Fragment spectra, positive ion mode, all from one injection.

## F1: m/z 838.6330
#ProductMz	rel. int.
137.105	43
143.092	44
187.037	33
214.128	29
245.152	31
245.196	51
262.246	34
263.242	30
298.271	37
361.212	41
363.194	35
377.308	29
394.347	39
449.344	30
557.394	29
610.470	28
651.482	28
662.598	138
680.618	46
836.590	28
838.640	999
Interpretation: Losses from the precursor: C6H8O6 to 662.598. Tentatively the lipid HexCer 40:1;O4 (C46H89NO10, [M+Na]+). Another ion of the same compound would help confirm this. Eluted at 9.9 min.

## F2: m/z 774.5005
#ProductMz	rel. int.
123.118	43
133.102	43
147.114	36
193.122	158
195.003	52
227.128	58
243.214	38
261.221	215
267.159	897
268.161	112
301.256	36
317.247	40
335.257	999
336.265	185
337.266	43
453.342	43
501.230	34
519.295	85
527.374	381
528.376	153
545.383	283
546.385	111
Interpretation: Ion formula probably C40H72NO13+. Eluted at 6.6 min.

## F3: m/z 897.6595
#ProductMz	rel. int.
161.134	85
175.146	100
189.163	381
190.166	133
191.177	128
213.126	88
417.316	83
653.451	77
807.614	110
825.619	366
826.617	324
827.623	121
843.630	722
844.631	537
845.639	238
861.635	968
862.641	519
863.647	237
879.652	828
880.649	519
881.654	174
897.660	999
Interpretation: Losses from the precursor: H2O to 879.652, 2 H2O to 861.635, 3 H2O to 843.630. No confident formula. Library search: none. Eluted at 8.0 min.

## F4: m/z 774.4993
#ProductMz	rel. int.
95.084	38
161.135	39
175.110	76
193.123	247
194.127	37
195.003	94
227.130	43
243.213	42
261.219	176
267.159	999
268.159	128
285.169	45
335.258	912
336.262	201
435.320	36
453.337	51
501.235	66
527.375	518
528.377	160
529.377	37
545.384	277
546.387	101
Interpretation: Ion formula probably C40H72NO13+. Eluted at 6.7 min.

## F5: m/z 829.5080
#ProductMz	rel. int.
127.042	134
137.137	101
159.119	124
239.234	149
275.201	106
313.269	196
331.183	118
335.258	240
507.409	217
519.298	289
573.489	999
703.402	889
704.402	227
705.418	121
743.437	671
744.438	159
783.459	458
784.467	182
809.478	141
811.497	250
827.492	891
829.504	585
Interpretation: Losses from the precursor: H2O to 811.497. No confident formula. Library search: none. Eluted at 7.9 min.

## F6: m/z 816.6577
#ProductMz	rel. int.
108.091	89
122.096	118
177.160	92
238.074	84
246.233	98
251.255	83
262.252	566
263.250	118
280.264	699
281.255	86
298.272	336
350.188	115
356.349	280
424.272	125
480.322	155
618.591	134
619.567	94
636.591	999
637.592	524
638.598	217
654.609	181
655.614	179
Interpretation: Losses from the precursor: C6H12O6 to 636.591. Likely the lipid HexCer 40:1;O4 (C46H89NO10, [M+H]+). Eluted at 9.9 min.

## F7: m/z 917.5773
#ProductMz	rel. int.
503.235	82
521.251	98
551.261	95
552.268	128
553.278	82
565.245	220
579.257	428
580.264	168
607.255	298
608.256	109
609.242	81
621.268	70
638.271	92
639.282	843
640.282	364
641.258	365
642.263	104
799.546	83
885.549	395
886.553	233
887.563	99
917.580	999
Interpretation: Losses from the precursor: CH2O to 887.563, CH4O to 885.549. No confident formula. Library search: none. Eluted at 10.2 min.

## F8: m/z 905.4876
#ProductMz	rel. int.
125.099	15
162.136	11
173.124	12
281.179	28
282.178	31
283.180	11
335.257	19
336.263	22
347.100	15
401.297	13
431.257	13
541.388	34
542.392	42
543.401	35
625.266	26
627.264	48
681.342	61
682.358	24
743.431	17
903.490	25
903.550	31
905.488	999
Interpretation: Losses from the precursor: C6H10O5 to 743.431. No confident formula. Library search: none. Eluted at 6.7 min.

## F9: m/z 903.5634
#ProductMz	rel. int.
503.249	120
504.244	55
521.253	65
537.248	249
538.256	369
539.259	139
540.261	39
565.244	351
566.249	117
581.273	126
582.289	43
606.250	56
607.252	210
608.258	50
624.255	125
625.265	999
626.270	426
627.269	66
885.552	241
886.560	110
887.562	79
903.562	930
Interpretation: Losses from the precursor: H2O to 885.552. Ion formula probably C55H75N4O7+. This spectrum alone may not be enough to confirm it. Eluted at 8.3 min.
Chance of each structure for C55H74N4O7 [M+H]+: 0.10 C=Cc1c(C)c2cc3nc(c4c5nc(cc6[nH]c(cc1[nH]2)c(C)c6CC)C(C)=C5C(=O)OC4(O)C(=O)OC)C(CCC(=O)OCC=C(C)CCCC(C)CCCC(C)CCCC(C)C)C3C; 0.90 other

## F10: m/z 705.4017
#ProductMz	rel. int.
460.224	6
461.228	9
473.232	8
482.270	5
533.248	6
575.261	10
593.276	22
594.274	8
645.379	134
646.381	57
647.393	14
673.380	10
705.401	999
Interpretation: Losses from the precursor: C2H4O2 to 645.379. Likely formula C43H52N4O5 ([M+H]+, ion C43H53N4O5+). Class: Tetrapyrroles and derivatives. Eluted at 9.4 min.

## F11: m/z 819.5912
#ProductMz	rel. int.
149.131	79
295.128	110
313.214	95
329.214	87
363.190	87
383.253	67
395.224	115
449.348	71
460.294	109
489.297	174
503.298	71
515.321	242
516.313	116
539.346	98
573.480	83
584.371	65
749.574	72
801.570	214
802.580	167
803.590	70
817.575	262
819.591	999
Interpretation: By mass alone: 149.131 C11H17+. No confident formula. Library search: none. Eluted at 10.0 min.

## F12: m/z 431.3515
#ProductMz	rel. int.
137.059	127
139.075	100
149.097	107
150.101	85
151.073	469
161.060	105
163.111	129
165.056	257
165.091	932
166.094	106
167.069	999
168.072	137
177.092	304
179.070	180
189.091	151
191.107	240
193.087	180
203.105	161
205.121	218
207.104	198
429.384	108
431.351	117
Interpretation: Ion formula probably C28H47O3+. A better scan would help confirm this. Eluted at 9.1 min.

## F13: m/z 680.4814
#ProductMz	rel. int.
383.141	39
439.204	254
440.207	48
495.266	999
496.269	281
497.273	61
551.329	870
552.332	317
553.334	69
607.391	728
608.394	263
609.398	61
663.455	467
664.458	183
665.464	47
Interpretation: Losses from the precursor: NH3 to 663.455. Likely Tris(2,4-di-tert-butylphenyl)phosphate, CC(C)(C)c1ccc(OP(=O)(Oc2ccc(C(C)(C)C)cc2C(C)(C)C)Oc2ccc(C(C)(C)C)cc2C(C)(C)C)c(C(C)(C)C)c1 (C42H63O4P, [M+NH4]+). Class: Organic phosphoric acids and derivatives. Eluted at 10.3 min.
Chance of each structure for C42H63O4P [M+NH4]+: 0.80 Tris(2,4-di-tert-butylphenyl)phosphate, CC(C)(C)c1ccc(OP(=O)(Oc2ccc(C(C)(C)C)cc2C(C)(C)C)Oc2ccc(C(C)(C)C)cc2C(C)(C)C)c(C(C)(C)C)c1; 0.20 other

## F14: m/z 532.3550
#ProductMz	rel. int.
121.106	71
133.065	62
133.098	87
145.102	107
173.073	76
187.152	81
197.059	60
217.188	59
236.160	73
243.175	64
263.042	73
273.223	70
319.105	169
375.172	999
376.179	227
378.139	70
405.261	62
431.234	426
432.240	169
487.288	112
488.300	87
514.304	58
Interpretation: No confident formula. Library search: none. Eluted at 6.9 min.

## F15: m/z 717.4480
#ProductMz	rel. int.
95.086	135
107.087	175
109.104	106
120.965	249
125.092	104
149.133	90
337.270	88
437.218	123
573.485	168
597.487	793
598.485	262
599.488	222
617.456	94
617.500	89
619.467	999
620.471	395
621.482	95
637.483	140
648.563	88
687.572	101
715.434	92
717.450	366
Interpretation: Losses from the precursor: HPO3 to 637.483. Likely formula C39H67O8P ([M+Na]+, ion C39H67NaO8P+). Class: Glycerophospholipids. A better scan would help confirm this. Eluted at 10.0 min.

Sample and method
Sample origin: Acer (maple)
Mass spectrometer: maXis
Study design: Deconstruction of a lab-maintained Atta texana fungus garden into maple leaves, garden layers (top to bottom) and trash sections to map molecular changes as plant substrate is predigested. Extracts were profiled by LC-MS/MS.
Extract: DCM:MeOH 2:1
Method: maXis Q-TOF, C18, positive ESI
Material: maple leaves
Data set: 3DAtta texana fungus garden
